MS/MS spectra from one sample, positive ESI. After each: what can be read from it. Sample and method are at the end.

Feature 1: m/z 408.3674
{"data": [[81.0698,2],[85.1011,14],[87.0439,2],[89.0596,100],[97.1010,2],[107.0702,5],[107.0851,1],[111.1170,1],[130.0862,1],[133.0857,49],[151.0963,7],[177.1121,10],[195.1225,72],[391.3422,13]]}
Low-mass fragments fit 151.0963 C6H15O4+, 107.0702 C4H11O3+, 89.0596 C4H9O2+, 85.1011 C6H13+. Formula: undetermined. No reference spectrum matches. Retention 11.2 min.

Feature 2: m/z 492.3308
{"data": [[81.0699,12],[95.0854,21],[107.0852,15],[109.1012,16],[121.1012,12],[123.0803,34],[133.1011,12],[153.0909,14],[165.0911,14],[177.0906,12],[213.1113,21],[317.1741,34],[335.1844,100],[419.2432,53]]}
Low-mass fragments fit 165.0911 C10H13O2+, 153.0909 C9H13O2+, 123.0803 C8H11O+, 121.1012 C9H13+, 109.1012 C8H13+, 107.0852 C8H11+, 95.0854 C7H11+, 81.0699 C6H9+. Formula: undetermined. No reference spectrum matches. Retention 10.8 min.

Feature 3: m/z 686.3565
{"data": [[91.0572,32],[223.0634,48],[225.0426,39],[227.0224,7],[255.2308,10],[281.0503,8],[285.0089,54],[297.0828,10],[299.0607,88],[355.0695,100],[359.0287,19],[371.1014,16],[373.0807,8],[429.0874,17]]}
Likely siloxane background ion. Retention 11.1 min.

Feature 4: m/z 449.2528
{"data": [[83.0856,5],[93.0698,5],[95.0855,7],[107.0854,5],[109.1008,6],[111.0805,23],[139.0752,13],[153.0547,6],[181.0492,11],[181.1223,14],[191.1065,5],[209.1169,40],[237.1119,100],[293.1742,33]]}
Low-mass fragments fit 153.0547 C8H9O3+, 111.0805 C7H11O+, 109.1008 C8H13+, 95.0855 C7H11+, 93.0698 C7H9+. Formula: undetermined. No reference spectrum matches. Retention 10.6 min.

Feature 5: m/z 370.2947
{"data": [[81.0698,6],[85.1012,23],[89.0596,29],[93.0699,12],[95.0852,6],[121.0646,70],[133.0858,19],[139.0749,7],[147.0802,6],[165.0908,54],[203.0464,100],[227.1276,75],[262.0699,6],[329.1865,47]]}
Low-mass fragments fit 121.0646 C8H9O+, 95.0852 C7H11+, 93.0699 C7H9+, 89.0596 C4H9O2+, 85.1012 C6H13+, 81.0698 C6H9+. Formula: undetermined. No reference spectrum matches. Retention 10.7 min.

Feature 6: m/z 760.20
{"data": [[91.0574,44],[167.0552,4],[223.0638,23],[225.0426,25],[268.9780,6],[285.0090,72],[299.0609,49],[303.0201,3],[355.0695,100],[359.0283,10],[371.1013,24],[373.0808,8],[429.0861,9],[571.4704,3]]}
Likely siloxane background ion. Retention 12.9 min.

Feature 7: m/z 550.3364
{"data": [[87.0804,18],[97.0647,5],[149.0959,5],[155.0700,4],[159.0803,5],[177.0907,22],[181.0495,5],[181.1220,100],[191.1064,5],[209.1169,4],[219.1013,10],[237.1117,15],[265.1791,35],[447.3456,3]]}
Low-mass fragments fit 97.0647 C6H9O+, 87.0804 C5H11O+. Formula: undetermined. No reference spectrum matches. Retention 10.8 min.

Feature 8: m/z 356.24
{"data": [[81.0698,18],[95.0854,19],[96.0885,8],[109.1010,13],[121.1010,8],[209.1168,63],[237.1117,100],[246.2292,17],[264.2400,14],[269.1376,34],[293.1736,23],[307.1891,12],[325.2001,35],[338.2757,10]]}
Low-mass fragments fit 121.1010 C9H13+, 109.1010 C8H13+, 95.0854 C7H11+, 81.0698 C6H9+. Formula: undetermined. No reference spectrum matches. Retention 10.1 min.

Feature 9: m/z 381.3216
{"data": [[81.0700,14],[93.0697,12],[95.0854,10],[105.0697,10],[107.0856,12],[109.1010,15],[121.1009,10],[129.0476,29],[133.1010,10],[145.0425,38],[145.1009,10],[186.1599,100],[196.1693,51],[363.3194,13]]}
Low-mass fragments fit 121.1009 C9H13+, 109.1010 C8H13+, 107.0856 C8H11+, 105.0697 C8H9+, 95.0854 C7H11+, 93.0697 C7H9+, 81.0700 C6H9+. Formula: undetermined. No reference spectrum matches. Retention 10.1 min.

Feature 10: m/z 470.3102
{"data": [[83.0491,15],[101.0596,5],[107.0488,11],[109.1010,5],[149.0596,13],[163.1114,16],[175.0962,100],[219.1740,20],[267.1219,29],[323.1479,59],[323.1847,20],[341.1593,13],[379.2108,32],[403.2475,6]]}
Low-mass fragments fit 163.1114 C11H15O+, 107.0488 C7H7O+, 101.0596 C5H9O2+, 83.0491 C5H7O+. Formula: undetermined. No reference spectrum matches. Retention 10.1 min.

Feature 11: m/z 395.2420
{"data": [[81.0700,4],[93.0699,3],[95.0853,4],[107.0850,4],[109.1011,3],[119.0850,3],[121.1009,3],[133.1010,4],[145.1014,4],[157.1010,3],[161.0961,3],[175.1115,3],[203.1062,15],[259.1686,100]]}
Formula: undetermined. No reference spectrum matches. Retention 10.1 min.

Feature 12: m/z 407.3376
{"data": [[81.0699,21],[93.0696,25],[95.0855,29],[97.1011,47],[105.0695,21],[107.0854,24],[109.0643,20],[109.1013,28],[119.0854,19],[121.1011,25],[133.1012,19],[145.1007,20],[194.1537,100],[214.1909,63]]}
Low-mass fragments fit 121.1011 C9H13+, 119.0854 C9H11+, 109.1013 C8H13+, 109.0643 C7H9O+, 107.0854 C8H11+, 105.0695 C8H9+, 97.1011 C7H13+, 95.0855 C7H11+, 93.0696 C7H9+, 81.0699 C6H9+. Formula: undetermined. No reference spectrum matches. Retention 10.4 min.

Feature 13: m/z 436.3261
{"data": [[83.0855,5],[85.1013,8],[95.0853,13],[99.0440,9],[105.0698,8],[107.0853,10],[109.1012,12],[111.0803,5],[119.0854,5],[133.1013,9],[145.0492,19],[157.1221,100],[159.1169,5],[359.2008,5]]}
Low-mass fragments fit 157.1221 C9H17O2+, 109.1012 C8H13+, 107.0853 C8H11+, 105.0698 C8H9+, 99.0440 C5H7O2+, 95.0853 C7H11+, 85.1013 C6H13+. Formula: undetermined. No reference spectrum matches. Retention 10.9 min.

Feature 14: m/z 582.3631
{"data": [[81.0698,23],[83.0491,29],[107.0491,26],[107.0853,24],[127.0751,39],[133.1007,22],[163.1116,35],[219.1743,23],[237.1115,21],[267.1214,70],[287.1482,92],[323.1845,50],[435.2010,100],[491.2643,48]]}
Low-mass fragments fit 163.1116 C11H15O+, 127.0751 C7H11O2+, 107.0853 C8H11+, 107.0491 C7H7O+, 83.0491 C5H7O+, 81.0698 C6H9+. Formula: undetermined. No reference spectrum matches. Retention 10.5 min.

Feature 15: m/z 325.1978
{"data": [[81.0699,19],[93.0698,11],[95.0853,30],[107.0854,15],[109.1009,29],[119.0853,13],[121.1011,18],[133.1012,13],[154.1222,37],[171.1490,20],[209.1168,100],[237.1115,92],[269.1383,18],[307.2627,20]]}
Low-mass fragments fit 171.1490 C9H19N2O+, 154.1222 C9H16NO+, 121.1011 C9H13+, 119.0853 C9H11+, 109.1009 C8H13+, 107.0854 C8H11+, 95.0853 C7H11+, 93.0698 C7H9+, 81.0699 C6H9+. Formula: undetermined. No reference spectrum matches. Retention 10.8 min.

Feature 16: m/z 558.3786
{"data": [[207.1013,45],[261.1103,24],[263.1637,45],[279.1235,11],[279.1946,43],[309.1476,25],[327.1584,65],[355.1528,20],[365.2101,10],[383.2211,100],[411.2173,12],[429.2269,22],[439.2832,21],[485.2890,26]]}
Formula: undetermined. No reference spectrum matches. Retention 10.8 min.

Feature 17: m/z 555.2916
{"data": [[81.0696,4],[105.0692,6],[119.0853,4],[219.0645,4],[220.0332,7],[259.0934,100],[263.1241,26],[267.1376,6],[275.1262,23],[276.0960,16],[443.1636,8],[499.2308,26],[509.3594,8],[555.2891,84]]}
Low-mass fragments fit 105.0692 C8H9+. Formula: undetermined. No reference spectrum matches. Retention 10.9 min.

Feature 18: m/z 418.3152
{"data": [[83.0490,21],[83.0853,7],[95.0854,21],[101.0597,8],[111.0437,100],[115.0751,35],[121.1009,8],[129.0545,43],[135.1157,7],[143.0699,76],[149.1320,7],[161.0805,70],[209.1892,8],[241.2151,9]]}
Low-mass fragments fit 149.1320 C11H17+, 143.0699 C7H11O3+, 129.0545 C6H9O3+, 121.1009 C9H13+, 115.0751 C6H11O2+, 111.0437 C6H7O2+, 101.0597 C5H9O2+, 95.0854 C7H11+, 83.0853 C6H11+, 83.0490 C5H7O+. Formula: undetermined. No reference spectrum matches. Retention 11.1 min.

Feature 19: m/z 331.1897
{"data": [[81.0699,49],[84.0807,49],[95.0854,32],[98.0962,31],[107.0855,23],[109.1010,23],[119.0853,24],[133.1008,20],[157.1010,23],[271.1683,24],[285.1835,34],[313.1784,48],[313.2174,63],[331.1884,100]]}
Low-mass fragments fit 157.1010 C12H13+, 119.0853 C9H11+, 109.1010 C8H13+, 107.0855 C8H11+, 98.0962 C6H12N+, 95.0854 C7H11+, 84.0807 C5H10N+, 81.0699 C6H9+. Formula: undetermined. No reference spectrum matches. Retention 9.8 min.

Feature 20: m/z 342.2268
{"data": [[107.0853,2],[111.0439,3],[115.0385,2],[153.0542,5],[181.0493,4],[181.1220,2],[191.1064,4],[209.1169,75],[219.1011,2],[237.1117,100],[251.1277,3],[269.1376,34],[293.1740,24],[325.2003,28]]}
Low-mass fragments fit 153.0542 C8H9O3+. Formula: undetermined. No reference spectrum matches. Retention 10.1 min.

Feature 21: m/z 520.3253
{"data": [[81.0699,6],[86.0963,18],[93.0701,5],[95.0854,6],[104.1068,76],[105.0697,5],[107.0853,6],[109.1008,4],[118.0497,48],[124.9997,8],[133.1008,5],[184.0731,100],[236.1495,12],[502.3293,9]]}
Low-mass fragments fit 118.0497 C4H8NO3+, 107.0853 C8H11+, 104.1068 C5H14NO+, 95.0854 C7H11+, 93.0701 C7H9+, 86.0963 C5H12N+, 81.0699 C6H9+. Formula: undetermined. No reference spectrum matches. Retention 10.0 min.

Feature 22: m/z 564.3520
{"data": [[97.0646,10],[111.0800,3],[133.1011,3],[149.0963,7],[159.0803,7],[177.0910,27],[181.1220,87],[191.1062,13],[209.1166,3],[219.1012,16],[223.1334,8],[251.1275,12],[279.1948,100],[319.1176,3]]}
Low-mass fragments fit 149.0963 C10H13O+, 97.0646 C6H9O+. Formula: undetermined. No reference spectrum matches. Retention 11.2 min.

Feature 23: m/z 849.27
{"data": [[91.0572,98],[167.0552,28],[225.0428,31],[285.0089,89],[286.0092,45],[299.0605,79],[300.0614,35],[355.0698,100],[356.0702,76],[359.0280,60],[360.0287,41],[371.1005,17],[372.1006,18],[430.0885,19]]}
Likely siloxane background ion. Retention 12.1 min.

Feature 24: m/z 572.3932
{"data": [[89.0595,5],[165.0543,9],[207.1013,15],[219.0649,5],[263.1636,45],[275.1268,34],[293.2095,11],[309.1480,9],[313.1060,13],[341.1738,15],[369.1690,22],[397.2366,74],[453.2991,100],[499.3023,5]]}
Low-mass fragments fit 89.0595 C4H9O2+. Formula: undetermined. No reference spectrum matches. Retention 11.0 min.

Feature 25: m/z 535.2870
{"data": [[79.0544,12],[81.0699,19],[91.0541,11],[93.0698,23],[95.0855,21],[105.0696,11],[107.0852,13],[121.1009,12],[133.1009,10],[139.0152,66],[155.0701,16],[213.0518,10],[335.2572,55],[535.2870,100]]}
Low-mass fragments fit 155.0701 C8H11O3+, 121.1009 C9H13+, 107.0852 C8H11+, 105.0696 C8H9+, 95.0855 C7H11+, 93.0698 C7H9+, 91.0541 C7H7+, 81.0699 C6H9+, 79.0544 C6H7+. Formula: undetermined. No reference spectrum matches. Retention 9.8 min.

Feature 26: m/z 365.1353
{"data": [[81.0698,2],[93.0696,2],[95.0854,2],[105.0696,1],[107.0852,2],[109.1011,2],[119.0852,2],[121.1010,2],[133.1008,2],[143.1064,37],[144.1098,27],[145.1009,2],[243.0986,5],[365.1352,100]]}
Low-mass fragments fit 143.1064 C8H15O2+, 119.0852 C9H11+, 109.1011 C8H13+, 107.0852 C8H11+, 95.0854 C7H11+. Formula: undetermined. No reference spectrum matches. Retention 10.4 min.

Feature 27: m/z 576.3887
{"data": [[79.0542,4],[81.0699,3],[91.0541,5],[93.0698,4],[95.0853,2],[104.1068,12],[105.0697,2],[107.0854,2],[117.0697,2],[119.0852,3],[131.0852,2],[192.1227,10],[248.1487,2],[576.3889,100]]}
Low-mass fragments fit 131.0852 C10H11+, 119.0852 C9H11+, 117.0697 C9H9+, 107.0854 C8H11+, 105.0697 C8H9+, 104.1068 C5H14NO+, 95.0853 C7H11+, 93.0698 C7H9+, 91.0541 C7H7+, 81.0699 C6H9+, 79.0542 C6H7+. Formula: undetermined. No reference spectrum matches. Retention 10.5 min.

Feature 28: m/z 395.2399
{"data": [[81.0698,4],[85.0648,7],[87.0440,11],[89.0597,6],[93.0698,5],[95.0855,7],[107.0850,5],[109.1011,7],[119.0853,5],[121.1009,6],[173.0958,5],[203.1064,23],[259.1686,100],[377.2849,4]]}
Low-mass fragments fit 121.1009 C9H13+, 109.1011 C8H13+, 107.0850 C8H11+, 95.0855 C7H11+, 89.0597 C4H9O2+, 87.0440 C4H7O2+, 85.0648 C5H9O+. Formula: undetermined. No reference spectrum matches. Retention 10.8 min.

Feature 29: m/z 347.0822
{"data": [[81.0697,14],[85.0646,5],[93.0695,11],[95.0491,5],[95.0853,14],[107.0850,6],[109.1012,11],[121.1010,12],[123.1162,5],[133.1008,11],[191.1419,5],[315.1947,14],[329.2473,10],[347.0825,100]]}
Low-mass fragments fit 123.1162 C9H15+, 121.1010 C9H13+, 109.1012 C8H13+, 107.0850 C8H11+, 95.0853 C7H11+, 95.0491 C6H7O+, 93.0695 C7H9+, 85.0646 C5H9O+, 81.0697 C6H9+. Formula: undetermined. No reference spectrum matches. Retention 10.9 min.
